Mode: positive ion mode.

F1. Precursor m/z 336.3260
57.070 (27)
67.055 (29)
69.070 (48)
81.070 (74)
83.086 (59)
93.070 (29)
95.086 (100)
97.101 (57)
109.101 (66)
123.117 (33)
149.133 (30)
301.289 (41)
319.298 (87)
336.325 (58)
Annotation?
Tentatively the lipid FA 22:2 amide (C22H41NO, [M+H]+). Estimated probability 0.90. Retention 8.7 min.
Peaks:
57.070 C4H9+
67.055 C5H7+
69.070 C5H9+
81.070 C6H9+
83.086 C6H11+
93.070 C7H9+
95.086 C7H11+
97.101 C7H13+
109.101 C8H13+
123.117 C9H15+
149.133 C11H17+ loss of C11H25NO
301.289 C22H37+ loss of H2O + NH3
319.298 C22H39O+ loss of NH3
336.325 precursor

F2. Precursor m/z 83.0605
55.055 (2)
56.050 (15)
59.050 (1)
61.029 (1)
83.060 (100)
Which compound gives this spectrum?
Tentatively Fomepizole, Cc1cn[nH]c1 (C4H6N2, [M+H]+). Class: Azoles. Estimated probability 0.53. Retention 10.9 min.
Chance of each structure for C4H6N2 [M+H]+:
0.53 Fomepizole, Cc1cn[nH]c1
0.06 4-methylimidazole, Cc1cnc[nH]1
0.03 N-methylpyrazole, Cn1cccn1
0.38 none of these
Peaks:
56.050 C3H6N+ loss of HCN
83.060 precursor

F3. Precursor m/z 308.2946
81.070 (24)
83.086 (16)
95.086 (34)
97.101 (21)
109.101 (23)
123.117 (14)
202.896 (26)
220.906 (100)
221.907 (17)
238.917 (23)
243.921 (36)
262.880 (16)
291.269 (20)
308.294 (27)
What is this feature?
Composition C20H38NO+; not identified further. This scan alone may not settle the call. Much of the strong signal is not assigned to this ion. Retention 8.6 min.

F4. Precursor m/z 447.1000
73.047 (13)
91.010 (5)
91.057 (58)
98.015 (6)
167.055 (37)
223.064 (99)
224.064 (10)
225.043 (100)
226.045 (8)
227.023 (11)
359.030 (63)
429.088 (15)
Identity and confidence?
Reads as siloxane background ion. Estimated probability 0.95. Retention 8.9 min.

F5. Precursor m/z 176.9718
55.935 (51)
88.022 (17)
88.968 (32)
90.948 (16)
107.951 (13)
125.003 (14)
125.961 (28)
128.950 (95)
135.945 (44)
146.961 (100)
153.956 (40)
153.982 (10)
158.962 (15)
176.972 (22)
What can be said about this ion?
Reads as inorganic or metal-containing ion. Estimated probability 0.80. Retention 12.1 min.

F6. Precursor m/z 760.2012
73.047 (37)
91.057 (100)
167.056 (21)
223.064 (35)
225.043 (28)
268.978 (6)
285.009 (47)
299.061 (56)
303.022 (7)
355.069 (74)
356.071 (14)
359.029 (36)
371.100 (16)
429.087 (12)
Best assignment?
Reads as siloxane background ion. Estimated probability 0.95. Retention 10.3 min.

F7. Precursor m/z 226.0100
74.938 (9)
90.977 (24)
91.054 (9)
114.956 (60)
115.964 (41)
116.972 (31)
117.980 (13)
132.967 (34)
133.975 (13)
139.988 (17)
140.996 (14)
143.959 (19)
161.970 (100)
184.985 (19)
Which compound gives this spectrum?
Reads as inorganic or metal-containing ion. Estimated probability 0.80. Retention 8.9 min.

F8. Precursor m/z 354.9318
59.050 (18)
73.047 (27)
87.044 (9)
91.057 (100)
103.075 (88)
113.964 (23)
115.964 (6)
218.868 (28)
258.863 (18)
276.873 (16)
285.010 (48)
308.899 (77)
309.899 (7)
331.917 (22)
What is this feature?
Reads as inorganic or metal-containing ion. This scan alone may not settle the call. Estimated probability 0.78. Retention 9.1 min.

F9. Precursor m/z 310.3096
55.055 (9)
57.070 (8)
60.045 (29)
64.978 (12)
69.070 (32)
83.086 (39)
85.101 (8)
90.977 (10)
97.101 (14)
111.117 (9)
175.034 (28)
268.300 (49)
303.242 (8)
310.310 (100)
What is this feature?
Tentatively N-[(Z)-octadec-9-enyl]acetamide, CCCCCCCCC=CCCCCCCCCNC(C)=O or a related isomer (C20H39NO, [M+H]+). Estimated probability 0.56. Retention 11.1 min.
Chance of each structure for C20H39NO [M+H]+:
0.56 N-[(Z)-octadec-9-enyl]acetamide, CCCCCCCCC=CCCCCCCCCNC(C)=O
0.44 none of these
Peaks:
55.055 C4H7+
57.070 C4H9+
60.045 C2H6NO+
69.070 C5H9+
83.086 C6H11+
85.101 C6H13+
97.101 C7H13+
111.117 C8H15+ loss of C12H25NO
268.300 C18H38N+ loss of C2H2O
310.310 precursor

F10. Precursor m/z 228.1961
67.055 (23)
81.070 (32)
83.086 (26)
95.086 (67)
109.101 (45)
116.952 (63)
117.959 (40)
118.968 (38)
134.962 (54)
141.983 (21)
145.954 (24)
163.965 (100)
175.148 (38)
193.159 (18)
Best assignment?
Ion formula probably C13H26NO2+. Retention 8.8 min.

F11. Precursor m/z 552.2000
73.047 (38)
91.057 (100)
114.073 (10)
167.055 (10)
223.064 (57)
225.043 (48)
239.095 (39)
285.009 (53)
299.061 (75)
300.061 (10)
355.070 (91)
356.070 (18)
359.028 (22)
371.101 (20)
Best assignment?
Reads as siloxane background ion. Estimated probability 0.95. Retention 9.7 min.

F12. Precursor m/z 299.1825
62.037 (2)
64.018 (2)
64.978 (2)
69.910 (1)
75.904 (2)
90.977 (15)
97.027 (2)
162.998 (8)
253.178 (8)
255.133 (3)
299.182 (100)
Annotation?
Mass differences fit CH2O2 to 253.178. No formula scored well. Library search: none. Retention 10.3 min.

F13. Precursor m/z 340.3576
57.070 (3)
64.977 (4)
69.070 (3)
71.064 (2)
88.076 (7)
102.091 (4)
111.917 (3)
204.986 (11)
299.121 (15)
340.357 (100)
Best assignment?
Ion formula probably C22H46NO+. This spectrum alone may not be enough to confirm it. Retention 10.1 min.

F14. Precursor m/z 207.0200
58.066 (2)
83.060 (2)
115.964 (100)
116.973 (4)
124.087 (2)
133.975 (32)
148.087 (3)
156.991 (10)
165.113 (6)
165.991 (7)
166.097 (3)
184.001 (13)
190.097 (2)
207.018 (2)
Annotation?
Reads as inorganic or metal-containing ion. This scan alone may not settle the call. Estimated probability 0.78. Retention 11.7 min.

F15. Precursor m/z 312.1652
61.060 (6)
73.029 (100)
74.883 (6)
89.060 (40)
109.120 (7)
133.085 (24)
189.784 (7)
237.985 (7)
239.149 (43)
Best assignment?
C12H26NO8+; most likely C12H22O8 as [M+NH4]+. No structure assigned. Estimated probability 0.79. Retention 9.9 min.
Chance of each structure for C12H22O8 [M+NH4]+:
0.16 O=COCCOCCOCCOCCOCCOC=O (in silico)
0.05 O=C(O)CCOCCOCCOCCOCCC(=O)O
0.79 none of these
Peaks:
73.029 C3H5O2+
89.060 C4H9O2+
133.085 C6H13O3+ loss of C6H13NO5
239.149 C10H23O6+ loss of C2H3NO2

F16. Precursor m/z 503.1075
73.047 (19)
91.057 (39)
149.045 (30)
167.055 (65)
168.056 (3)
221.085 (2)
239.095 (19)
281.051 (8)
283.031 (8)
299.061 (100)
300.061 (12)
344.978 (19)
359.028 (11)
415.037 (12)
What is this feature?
Reads as siloxane background ion. Estimated probability 0.95. Retention 10.2 min.

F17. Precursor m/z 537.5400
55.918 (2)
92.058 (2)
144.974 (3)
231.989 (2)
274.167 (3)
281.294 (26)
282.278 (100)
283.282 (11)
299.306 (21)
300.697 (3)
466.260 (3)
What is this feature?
[M+H]+ of C34H68N2O2; probably N-[2-(hexadecanoylamino)ethyl]hexadecanamide, CCCCCCCCCCCCCCCC(=O)NCCNC(=O)CCCCCCCCCCCCCCC or a near isomer. Class: Fatty Acyls. Estimated probability 0.72. Retention 8.5 min.
Chance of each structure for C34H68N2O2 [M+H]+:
0.72 N-[2-(hexadecanoylamino)ethyl]hexadecanamide, CCCCCCCCCCCCCCCC(=O)NCCNC(=O)CCCCCCCCCCCCCCC
0.28 none of these
Peaks:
281.294 C18H37N2+
282.278 C18H36NO+
299.306 C18H39N2O+

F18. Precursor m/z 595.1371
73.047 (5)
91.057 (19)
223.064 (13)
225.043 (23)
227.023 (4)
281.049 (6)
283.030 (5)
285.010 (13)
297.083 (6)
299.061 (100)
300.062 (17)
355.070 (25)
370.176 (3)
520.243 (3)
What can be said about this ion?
Reads as siloxane background ion. Estimated probability 0.95. Retention 9.7 min.

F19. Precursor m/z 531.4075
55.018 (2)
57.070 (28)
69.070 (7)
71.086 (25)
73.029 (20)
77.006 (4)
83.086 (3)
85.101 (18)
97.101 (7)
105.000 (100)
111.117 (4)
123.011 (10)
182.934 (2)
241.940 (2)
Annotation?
[M+H]+ of C30H58O5S; probably CCCCCCCCCCCCOC(=O)CCSCCC(=O)OCCCCCCC(O)CCCCC or a near isomer. Class: Carboxylic acids and derivatives. Estimated probability 0.87. Retention 9.9 min.
Chance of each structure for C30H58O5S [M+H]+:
0.30 Didodecyl 3,3'-sulphinylbispropionate, CCCCCCCCCCCCOC(=O)CC[S+]([O-])CCC(=O)OCCCCCCCCCCCC
0.05 CCCCCCCCCCCCOC(=O)CCSCCC(=O)OCCCCCCC(O)CCCCC
0.04 CCCCCCCCCCCCOC(=O)CCSCC(O)C(=O)OCCCCCCCCCCCC
0.03 CC(C)CCCCCCCCCOC(=O)CC[S+]([O-])CCC(=O)OCCCCCCCCCC(C)C (in silico)
0.03 CCCCCCCCCCCCOC(=O)CCSCCC(=O)OCCCCCCCCCCCCO (in silico)
0.55 none of these
Peaks:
57.070 C4H9+
69.070 C5H9+
71.086 C5H11+
73.029 C3H5O2+
77.006 C2H5OS+
85.101 C6H13+
97.101 C7H13+
105.000 C3H5O2S+
111.117 C8H15+
123.011 C3H7O3S+

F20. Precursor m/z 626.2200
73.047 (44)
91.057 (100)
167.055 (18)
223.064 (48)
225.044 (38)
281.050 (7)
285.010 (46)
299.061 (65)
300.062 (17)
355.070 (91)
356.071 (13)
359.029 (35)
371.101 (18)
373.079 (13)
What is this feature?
Reads as siloxane background ion. Estimated probability 0.95. Retention 10.0 min.

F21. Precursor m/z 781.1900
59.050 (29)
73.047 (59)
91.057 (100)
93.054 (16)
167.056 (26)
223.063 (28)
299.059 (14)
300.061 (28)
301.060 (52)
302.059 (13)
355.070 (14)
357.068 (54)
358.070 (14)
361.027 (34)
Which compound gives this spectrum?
No formula scored well. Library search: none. Retention 9.9 min.

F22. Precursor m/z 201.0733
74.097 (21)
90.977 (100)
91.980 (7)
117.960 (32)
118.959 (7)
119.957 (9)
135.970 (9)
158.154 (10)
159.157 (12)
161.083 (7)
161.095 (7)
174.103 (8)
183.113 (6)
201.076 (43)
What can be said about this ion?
No formula scored well. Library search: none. Retention 10.3 min.

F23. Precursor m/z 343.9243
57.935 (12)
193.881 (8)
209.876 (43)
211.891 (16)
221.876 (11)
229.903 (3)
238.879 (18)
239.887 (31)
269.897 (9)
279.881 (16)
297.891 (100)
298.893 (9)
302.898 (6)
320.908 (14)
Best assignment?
Reads as inorganic or metal-containing ion. Estimated probability 0.80. Retention 11.9 min.

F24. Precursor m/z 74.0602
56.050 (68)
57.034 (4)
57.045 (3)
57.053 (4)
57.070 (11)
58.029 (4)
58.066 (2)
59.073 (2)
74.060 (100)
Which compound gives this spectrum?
Ion formula probably C3H8NO+. Estimated probability 0.89. Retention 11.8 min.
Chance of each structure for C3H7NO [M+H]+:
0.15 2-aminoprop-2-en-1-ol, C=C(N)CO
0.11 N-Methylacetamide, CNC(C)=O
0.09 Propanamide, CCC(N)=O
0.08 3-aminoprop-2-en-1-ol, NC=CCO
0.07 Aminoacetone, CC(=O)CN
0.50 none of these
Peaks:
56.050 C3H6N+ loss of H2O
57.034 C3H5O+ loss of NH3
58.029 C2H4NO+ loss of CH4
74.060 precursor

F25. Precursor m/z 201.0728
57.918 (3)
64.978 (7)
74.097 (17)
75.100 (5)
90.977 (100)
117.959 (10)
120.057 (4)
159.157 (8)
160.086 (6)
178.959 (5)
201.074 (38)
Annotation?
No formula scored well. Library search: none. Retention 11.0 min.

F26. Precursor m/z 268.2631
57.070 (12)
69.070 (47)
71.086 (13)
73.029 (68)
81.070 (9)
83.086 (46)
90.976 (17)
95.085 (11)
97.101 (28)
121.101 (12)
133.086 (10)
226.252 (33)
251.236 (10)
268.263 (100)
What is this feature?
Composition C17H34NO+; not identified further. Estimated probability 1.00. Retention 9.5 min.
Chance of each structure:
0.08 CCCCCCCCCCCCCC(O)CNC(C)=O as [M+H-H2O]+ (in silico)
0.05 CCCCCCCCCCCCC(O)C(C)NC(C)=O as [M+H-H2O]+ (in silico)
0.04 N-[(E)-pentadec-2-enyl]acetamide, CCCCCCCCCCCCC=CCNC(C)=O as [M+H]+
0.83 none of these
Peaks:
57.070 C4H9+
69.070 C5H9+ loss of C12H25NO
71.086 C5H11+ loss of C12H23NO
81.070 C6H9+ loss of C11H25NO
83.086 C6H11+ loss of C11H23NO
95.085 C7H11+ loss of C10H23NO
97.101 C7H13+ loss of C10H21NO
121.101 C9H13+ loss of C8H21NO
226.252 C15H32N+ loss of C2H2O
251.236 C17H31O+ loss of NH3
268.263 precursor

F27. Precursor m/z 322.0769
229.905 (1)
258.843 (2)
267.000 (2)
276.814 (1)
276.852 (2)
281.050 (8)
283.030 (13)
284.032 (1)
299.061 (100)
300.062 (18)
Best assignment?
Reads as siloxane background ion. Estimated probability 0.95. Retention 9.4 min.

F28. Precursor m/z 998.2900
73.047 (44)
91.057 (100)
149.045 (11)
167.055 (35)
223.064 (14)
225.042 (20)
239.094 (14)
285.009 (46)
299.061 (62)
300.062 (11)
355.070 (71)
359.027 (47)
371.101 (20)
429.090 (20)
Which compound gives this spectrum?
Reads as siloxane background ion. Estimated probability 0.95. Retention 11.1 min.

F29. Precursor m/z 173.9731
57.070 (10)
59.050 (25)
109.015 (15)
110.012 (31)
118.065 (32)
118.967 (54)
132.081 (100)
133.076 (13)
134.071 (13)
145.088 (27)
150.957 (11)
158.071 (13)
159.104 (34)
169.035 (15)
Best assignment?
No formula scored well. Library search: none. Retention 9.8 min.

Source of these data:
Acquired on: Q Exactive
Run type: blank
Method: C18 RP-UHPLC positive, Q Exactive
Data set: cheese cultures - Jan 2018
Accession: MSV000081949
